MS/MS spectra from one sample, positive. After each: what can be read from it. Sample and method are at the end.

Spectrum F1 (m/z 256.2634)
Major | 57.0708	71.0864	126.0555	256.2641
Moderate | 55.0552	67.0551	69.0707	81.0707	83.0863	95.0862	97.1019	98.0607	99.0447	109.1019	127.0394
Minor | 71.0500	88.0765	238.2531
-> Likely formula C16H33NO ([M+H]+, ion C16H34NO+). It comes off at 2.9 min.
Ranked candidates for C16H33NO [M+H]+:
- 2-aminohexadec-3-en-1-ol, CCCCCCCCCCCCC=CC(N)CO, p=0.09
- 1-aminohexadec-1-en-2-ol, CCCCCCCCCCCCCCC(O)=CN, p=0.07
- other, p=0.84
Annotated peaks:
- 256.2641 = C16H34NO+ (precursor)
- 109.1019 = C8H13+
- 97.1019 = C7H13+
- 95.0862 = C7H11+
- 88.0765 = C4H10NO+
- 83.0863 = C6H11+
- 81.0707 = C6H9+
- 71.0864 = C5H11+
- 71.0500 = C4H7O+
- 69.0707 = C5H9+
- 67.0551 = C5H7+
- 57.0708 = C4H9+
- 55.0552 = C4H7+

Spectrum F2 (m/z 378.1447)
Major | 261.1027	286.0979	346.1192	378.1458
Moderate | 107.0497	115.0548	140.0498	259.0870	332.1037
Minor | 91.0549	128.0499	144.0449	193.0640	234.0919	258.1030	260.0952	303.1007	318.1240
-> Best ion formula, uncertain: C21H20N3O4+. It comes off at 2.9 min.

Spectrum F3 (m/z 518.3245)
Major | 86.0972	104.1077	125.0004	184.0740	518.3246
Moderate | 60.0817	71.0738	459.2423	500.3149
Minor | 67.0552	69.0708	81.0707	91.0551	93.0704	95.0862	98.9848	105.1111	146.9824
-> Likely formula C26H48NO7P ([M+H]+, ion C26H49NO7P+). Class: Glycerophospholipids. It comes off at 2.9 min.
Annotated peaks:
- 518.3246 = C26H49NO7P+ (precursor)
- 500.3149 = C26H47NO6P+ (H2O lost)
- 184.0740 = C5H15NO4P+
- 125.0004 = C2H6O4P+
- 104.1077 = C5H14NO+
- 86.0972 = C5H12N+
- 60.0817 = C3H10N+

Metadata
Organism or sample type: Mus musculus
Instrument: Q Exactive Plus
Study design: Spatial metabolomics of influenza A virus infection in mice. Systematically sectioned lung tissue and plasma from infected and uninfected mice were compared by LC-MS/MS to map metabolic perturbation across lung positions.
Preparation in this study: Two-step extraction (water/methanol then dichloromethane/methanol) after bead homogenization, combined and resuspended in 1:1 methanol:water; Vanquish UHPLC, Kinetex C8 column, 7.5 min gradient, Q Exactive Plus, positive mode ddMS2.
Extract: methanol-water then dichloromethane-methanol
Material: lung tissue
Latitude and longitude as deposited: 35.19 N, 97.44 W
Method: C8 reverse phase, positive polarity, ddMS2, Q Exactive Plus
Treatment: uninfected control
Health: healthy
Data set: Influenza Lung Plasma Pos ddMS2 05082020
